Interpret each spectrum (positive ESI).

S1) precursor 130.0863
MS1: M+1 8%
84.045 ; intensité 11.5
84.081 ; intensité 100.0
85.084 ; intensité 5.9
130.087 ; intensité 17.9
Tentatively Pipecolic acid, O=C(O)C1CCCCN1 (C6H11NO2, [M+H]+). RT 480 s. Collision energy 20.
Structure candidates for C6H11NO2 [M+H]+, most likely first: 0.69 Pipecolic acid, O=C(O)C1CCCCN1; 0.31 other
Assigned peaks: 130.087 C6H12NO2+ precursor; 84.081 C5H10N+ (loss of CH2O2); 84.045 C4H6NO+ (loss of C2H6O)

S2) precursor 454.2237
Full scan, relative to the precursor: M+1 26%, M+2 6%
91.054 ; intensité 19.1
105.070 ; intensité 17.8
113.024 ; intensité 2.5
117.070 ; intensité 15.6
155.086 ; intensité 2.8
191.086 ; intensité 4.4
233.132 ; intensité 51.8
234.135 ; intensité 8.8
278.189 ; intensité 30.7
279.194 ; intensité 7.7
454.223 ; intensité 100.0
Likely C[N+](C)(CCC=C1c2ccccc2CCc2ccccc21)C1OC(C(=O)[O-])C(O)C(O)C1O (C26H31NO6, [M+H]+). RT 465 s. Collision energy 20.
Structure candidates for C26H31NO6 [M+H]+, most likely first: 0.76 C[N+](C)(CCC=C1c2ccccc2CCc2ccccc21)C1OC(C(=O)[O-])C(O)C(O)C1O; 0.24 other
Assigned peaks: 454.223 C26H32NO6+ precursor; 278.189 C20H24N+ (loss of C6H8O6); 233.132 C18H17+; 191.086 C15H11+; 155.086 C12H11+; 117.070 C9H9+; 113.024 C5H5O3+; 105.070 C8H9+; 91.054 C7H7+ benzyl/tropylium

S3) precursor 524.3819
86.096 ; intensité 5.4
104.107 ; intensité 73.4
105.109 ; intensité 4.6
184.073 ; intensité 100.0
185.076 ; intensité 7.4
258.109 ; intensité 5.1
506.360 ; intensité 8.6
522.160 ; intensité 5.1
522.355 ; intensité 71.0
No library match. No confident formula. Low-mass fragments fit 104.107 C5H14NO+, 86.096 C5H12N+. Possible markers: 104.107 (choline). RT 478 s. Collision energy 20.

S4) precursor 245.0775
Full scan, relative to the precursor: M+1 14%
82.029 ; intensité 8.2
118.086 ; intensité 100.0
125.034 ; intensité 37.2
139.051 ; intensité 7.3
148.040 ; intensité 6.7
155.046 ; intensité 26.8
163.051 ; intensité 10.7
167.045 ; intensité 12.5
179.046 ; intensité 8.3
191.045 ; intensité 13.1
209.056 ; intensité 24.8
Likely Pseudouridine, O=c1[nH]cc(C2OC(CO)C(O)C2O)c(=O)[nH]1 (C9H12N2O6, [M+H]+). RT 499 s. Collision energy 20.
Structure candidates for C9H12N2O6 [M+H]+, most likely first: 0.74 Pseudouridine, O=c1[nH]cc(C2OC(CO)C(O)C2O)c(=O)[nH]1; 0.07 5-(3,4,5-trihydroxyoxan-2-yl)-1H-pyrimidine-2,4-dione, O=c1[nH]cc(C2OCC(O)C(O)C2O)c(=O)[nH]1; 0.07 O=c1[nH]cc(C2(O)CC(O)C(CO)O2)c(=O)[nH]1; 0.04 O=C1C=NC(C2OC(CO)C(O)C2O)C(=O)N1; 0.08 other
Assigned peaks: 209.056 C9H9N2O4+ (loss of 2 H2O); 191.045 C9H7N2O3+ (loss of 3 H2O); 179.046 C8H7N2O3+ (loss of CH6O3); 167.045 C7H7N2O3+ (loss of C2H6O3); 163.051 C8H7N2O2+ (loss of CH6O4); 155.046 C6H7N2O3+ (loss of C3H6O3); 148.040 C8H6NO2+ (loss of CH7NO4); 139.051 C6H7N2O2+ (loss of C3H6O4); 125.034 C5H5N2O2+ (loss of C4H8O4); 82.029 C4H4NO+ (loss of C5H9NO5)

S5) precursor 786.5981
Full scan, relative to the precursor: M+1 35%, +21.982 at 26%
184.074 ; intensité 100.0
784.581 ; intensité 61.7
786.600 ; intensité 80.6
Tentative composition C44H85NO8P+. This scan alone may not settle the call. RT 500 s. Collision energy 20.
Assigned peaks: 786.600 C44H85NO8P+ precursor; 184.074 C5H15NO4P+

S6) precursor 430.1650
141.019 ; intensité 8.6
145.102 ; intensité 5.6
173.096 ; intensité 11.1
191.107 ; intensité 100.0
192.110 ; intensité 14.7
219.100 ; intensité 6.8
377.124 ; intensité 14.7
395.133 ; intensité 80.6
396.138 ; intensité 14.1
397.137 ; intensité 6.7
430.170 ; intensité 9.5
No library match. Candidate ion formulas, none certain: C17H29NNaO10+, score 0.19. RT 434 s. Collision energy 20.

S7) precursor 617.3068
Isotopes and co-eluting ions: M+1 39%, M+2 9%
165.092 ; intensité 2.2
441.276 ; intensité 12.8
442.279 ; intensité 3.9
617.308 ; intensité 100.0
Tentatively COc1ccc(CCN(CCCC(C#N)(c2ccc(OC)c(OC)c2)C(C)C)C2OC(C(=O)O)C(O)C(O)C2O)cc1OC (C32H44N2O10, [M+H]+). RT 496 s. Collision energy 20.
Structure candidates for C32H44N2O10 [M+H]+, most likely first: 0.65 COc1ccc(CCN(CCCC(C#N)(c2ccc(OC)c(OC)c2)C(C)C)C2OC(C(=O)O)C(O)C(O)C2O)cc1OC; 0.35 other
Assigned peaks: 617.308 C32H45N2O10+ precursor; 441.276 C26H37N2O4+ (loss of C6H8O6); 165.092 C10H13O2+

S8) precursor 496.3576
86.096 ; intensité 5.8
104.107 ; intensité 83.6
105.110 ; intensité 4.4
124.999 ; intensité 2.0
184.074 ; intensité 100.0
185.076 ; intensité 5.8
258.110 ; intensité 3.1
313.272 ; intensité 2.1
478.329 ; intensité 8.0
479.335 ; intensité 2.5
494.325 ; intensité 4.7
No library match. No confident formula. Low-mass fragments fit 104.107 C5H14NO+, 86.096 C5H12N+. Possible markers: 104.107 (choline). RT 433 s. Collision energy 20.

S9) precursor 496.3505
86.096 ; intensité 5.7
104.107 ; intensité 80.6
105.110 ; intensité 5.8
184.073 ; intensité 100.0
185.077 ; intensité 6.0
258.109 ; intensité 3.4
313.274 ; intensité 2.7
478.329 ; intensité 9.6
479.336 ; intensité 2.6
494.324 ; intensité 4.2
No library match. No confident formula. Low-mass fragments fit 104.107 C5H14NO+, 86.096 C5H12N+. Possible markers: 104.107 (choline). RT 465 s. Collision energy 20.

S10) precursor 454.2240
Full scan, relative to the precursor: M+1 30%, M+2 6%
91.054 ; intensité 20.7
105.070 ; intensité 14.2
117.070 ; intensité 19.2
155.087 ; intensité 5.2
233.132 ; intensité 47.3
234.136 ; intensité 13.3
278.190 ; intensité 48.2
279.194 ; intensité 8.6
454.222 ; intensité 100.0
Likely C[N+](C)(CCC=C1c2ccccc2CCc2ccccc21)C1OC(C(=O)[O-])C(O)C(O)C1O (C26H31NO6, [M+H]+). RT 461 s. Collision energy 20.
Structure candidates for C26H31NO6 [M+H]+, most likely first: 0.75 C[N+](C)(CCC=C1c2ccccc2CCc2ccccc21)C1OC(C(=O)[O-])C(O)C(O)C1O; 0.25 other
Assigned peaks: 454.222 C26H32NO6+ precursor; 278.190 C20H24N+ (loss of C6H8O6); 233.132 C18H17+; 155.087 C12H11+; 117.070 C9H9+; 105.070 C8H9+; 91.054 C7H7+ benzyl/tropylium

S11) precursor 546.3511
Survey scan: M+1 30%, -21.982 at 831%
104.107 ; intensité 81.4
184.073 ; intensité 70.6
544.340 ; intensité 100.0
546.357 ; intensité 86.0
Composition C28H53NO7P+; not identified further. Likely class: Glycerophospholipids. RT 453 s. Collision energy 20.
Assigned peaks: 546.357 C28H53NO7P+ precursor; 184.073 C5H15NO4P+; 104.107 C5H14NO+

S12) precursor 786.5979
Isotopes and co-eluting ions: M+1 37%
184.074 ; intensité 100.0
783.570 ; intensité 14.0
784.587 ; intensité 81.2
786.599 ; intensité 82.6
Composition C44H85NO8P+; not identified further. This scan alone may not settle the call. RT 447 s. Collision energy 20.
Assigned peaks: 786.599 C44H85NO8P+ precursor; 184.074 C5H15NO4P+

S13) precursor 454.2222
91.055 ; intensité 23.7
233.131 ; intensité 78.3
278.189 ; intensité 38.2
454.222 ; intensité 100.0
Likely C[N+](C)(CCC=C1c2ccccc2CCc2ccccc21)C1OC(C(=O)[O-])C(O)C(O)C1O (C26H31NO6, [M+H]+). RT 456 s. Collision energy 20.
Structure candidates for C26H31NO6 [M+H]+, most likely first: 0.73 C[N+](C)(CCC=C1c2ccccc2CCc2ccccc21)C1OC(C(=O)[O-])C(O)C(O)C1O; 0.27 other
Assigned peaks: 454.222 C26H32NO6+ precursor; 278.189 C20H24N+ (loss of C6H8O6); 233.131 C18H17+; 91.055 C7H7+ benzyl/tropylium

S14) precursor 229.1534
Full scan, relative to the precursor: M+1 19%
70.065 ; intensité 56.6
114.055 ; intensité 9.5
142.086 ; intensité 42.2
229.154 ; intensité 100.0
Tentative composition C11H21N2O3+. RT 533 s. Collision energy 20.
Structure candidates for C11H20N2O3 [M+H]+, most likely first: 0.10 ethyl 2-(propan-2-ylcarbamoyl)pyrrolidine-1-carboxylate, CCOC(=O)N1CCCC1C(=O)NC(C)C; 0.90 other
Assigned peaks: 229.154 C11H21N2O3+ precursor; 142.086 C7H12NO2+ (loss of C4H9NO); 114.055 C5H8NO2+ (loss of C6H13NO); 70.065 C4H8N+ (loss of C7H13NO3)

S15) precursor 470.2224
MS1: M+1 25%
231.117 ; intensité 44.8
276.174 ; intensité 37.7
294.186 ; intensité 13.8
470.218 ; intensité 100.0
Tentative composition C26H32NO7+. RT 523 s. Collision energy 20.
Assigned peaks: 470.218 C26H32NO7+ precursor; 294.186 C20H24NO+ (loss of C6H8O6); 276.174 C20H22N+ (loss of C6H10O7); 231.117 C18H15+

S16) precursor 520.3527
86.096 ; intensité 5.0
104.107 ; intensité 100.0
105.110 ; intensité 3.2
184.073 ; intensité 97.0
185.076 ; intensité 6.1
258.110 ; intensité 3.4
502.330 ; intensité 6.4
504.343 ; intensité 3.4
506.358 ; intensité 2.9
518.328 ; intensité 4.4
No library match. No confident formula. Low-mass fragments fit 104.107 C5H14NO+, 86.096 C5H12N+. Possible markers: 104.107 (choline). RT 456 s. Collision energy 20.

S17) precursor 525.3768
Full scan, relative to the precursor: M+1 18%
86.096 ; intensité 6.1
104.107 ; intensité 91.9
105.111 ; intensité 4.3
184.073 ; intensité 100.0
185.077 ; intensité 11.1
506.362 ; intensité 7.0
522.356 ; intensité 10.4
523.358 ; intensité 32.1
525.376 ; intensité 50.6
Composition C26H55NO7P+; not identified further. The selected precursor is its M+1 isotope peak. RT 438 s. Collision energy 20.

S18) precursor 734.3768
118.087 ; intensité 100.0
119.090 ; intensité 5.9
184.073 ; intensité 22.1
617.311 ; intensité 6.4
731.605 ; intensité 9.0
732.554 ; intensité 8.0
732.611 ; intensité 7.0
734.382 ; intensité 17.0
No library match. Candidate ion formulas, none certain: C33H61NNaO13S+, score 0.15. Low-mass fragments fit 118.087 C5H12NO2+. RT 480 s. Collision energy 20.

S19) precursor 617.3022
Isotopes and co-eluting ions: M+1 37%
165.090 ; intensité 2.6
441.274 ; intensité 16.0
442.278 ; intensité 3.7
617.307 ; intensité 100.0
Tentatively COc1ccc(CCN(CCCC(C#N)(c2ccc(OC)c(OC)c2)C(C)C)C2OC(C(=O)O)C(O)C(O)C2O)cc1OC (C32H44N2O10, [M+H]+). RT 484 s. Collision energy 20.
Structure candidates for C32H44N2O10 [M+H]+, most likely first: 0.65 COc1ccc(CCN(CCCC(C#N)(c2ccc(OC)c(OC)c2)C(C)C)C2OC(C(=O)O)C(O)C(O)C2O)cc1OC; 0.35 other
Assigned peaks: 617.307 C32H45N2O10+ precursor; 441.274 C26H37N2O4+ (loss of C6H8O6); 165.090 C10H13O2+

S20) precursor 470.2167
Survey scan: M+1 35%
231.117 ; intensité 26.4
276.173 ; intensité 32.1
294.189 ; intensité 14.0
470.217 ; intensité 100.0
Tentative composition C26H32NO7+. RT 513 s. Collision energy 20.
Assigned peaks: 470.217 C26H32NO7+ precursor; 231.117 C18H15+

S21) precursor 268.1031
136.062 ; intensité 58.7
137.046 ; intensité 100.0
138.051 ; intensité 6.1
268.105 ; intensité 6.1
Likely Adenosine, Nc1ncnc2c1ncn2C1OC(CO)C(O)C1O (C10H13N5O4, [M+H]+). RT 453 s. Collision energy 20.
Structure candidates for C10H13N5O4 [M+H]+, most likely first: 0.81 Adenosine, Nc1ncnc2c1ncn2C1OC(CO)C(O)C1O; 0.19 other
Assigned peaks: 268.105 C10H14N5O4+ precursor; 137.046 C5H5N4O+ (loss of C5H9NO3); 136.062 C5H6N5+ protonated adenine

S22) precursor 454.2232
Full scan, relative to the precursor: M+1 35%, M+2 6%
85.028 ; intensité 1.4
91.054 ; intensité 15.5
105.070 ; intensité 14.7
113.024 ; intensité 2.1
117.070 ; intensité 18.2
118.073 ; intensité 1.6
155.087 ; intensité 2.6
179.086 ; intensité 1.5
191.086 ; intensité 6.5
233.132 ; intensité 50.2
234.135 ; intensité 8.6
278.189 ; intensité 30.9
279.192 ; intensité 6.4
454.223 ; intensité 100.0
Likely C[N+](C)(CCC=C1c2ccccc2CCc2ccccc21)C1OC(C(=O)[O-])C(O)C(O)C1O (C26H31NO6, [M+H]+). RT 469 s. Collision energy 20.
Structure candidates for C26H31NO6 [M+H]+, most likely first: 0.76 C[N+](C)(CCC=C1c2ccccc2CCc2ccccc21)C1OC(C(=O)[O-])C(O)C(O)C1O; 0.24 other
Assigned peaks: 454.223 C26H32NO6+ precursor; 278.189 C20H24N+ (loss of C6H8O6); 233.132 C18H17+; 191.086 C15H11+; 155.087 C12H11+; 117.070 C9H9+; 113.024 C5H5O3+; 105.070 C8H9+; 91.054 C7H7+ benzyl/tropylium

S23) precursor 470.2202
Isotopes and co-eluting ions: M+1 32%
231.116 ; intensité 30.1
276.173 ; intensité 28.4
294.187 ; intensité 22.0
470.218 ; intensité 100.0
Tentative composition C26H32NO7+. RT 510 s. Collision energy 20.
Assigned peaks: 470.218 C26H32NO7+ precursor; 294.187 C20H24NO+ (loss of C6H8O6); 231.116 C18H15+

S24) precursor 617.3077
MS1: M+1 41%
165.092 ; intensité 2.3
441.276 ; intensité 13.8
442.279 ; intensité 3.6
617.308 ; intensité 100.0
Tentatively COc1ccc(CCN(CCCC(C#N)(c2ccc(OC)c(OC)c2)C(C)C)C2OC(C(=O)O)C(O)C(O)C2O)cc1OC (C32H44N2O10, [M+H]+). RT 481 s. Collision energy 20.
Structure candidates for C32H44N2O10 [M+H]+, most likely first: 0.65 COc1ccc(CCN(CCCC(C#N)(c2ccc(OC)c(OC)c2)C(C)C)C2OC(C(=O)O)C(O)C(O)C2O)cc1OC; 0.35 other
Assigned peaks: 617.308 C32H45N2O10+ precursor; 441.276 C26H37N2O4+ (loss of C6H8O6); 165.092 C10H13O2+

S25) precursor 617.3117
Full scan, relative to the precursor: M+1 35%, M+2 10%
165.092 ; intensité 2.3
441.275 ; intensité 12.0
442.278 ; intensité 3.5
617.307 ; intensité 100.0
Tentatively COc1ccc(CCN(CCCC(C#N)(c2ccc(OC)c(OC)c2)C(C)C)C2OC(C(=O)O)C(O)C(O)C2O)cc1OC (C32H44N2O10, [M+H]+). RT 488 s. Collision energy 20.
Structure candidates for C32H44N2O10 [M+H]+, most likely first: 0.65 COc1ccc(CCN(CCCC(C#N)(c2ccc(OC)c(OC)c2)C(C)C)C2OC(C(=O)O)C(O)C(O)C2O)cc1OC; 0.35 other
Assigned peaks: 617.307 C32H45N2O10+ precursor; 441.275 C26H37N2O4+ (loss of C6H8O6); 165.092 C10H13O2+

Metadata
Organism: Homo sapiens
MS platform: Bruker Impact II QqTOF
Study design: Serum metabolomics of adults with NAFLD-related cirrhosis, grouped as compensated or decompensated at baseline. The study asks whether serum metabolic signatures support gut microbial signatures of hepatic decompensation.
This injection: clinical group: compensated NAFLD-related cirrhosis; method: HILIC; SeQuant ZIC-pHILIC Column; Bruker Impact II QqTOF; material: serum; chromatography: HILIC; SeQuant ZIC-pHILIC Column
Study: Cirrhosis-related metabolomics study
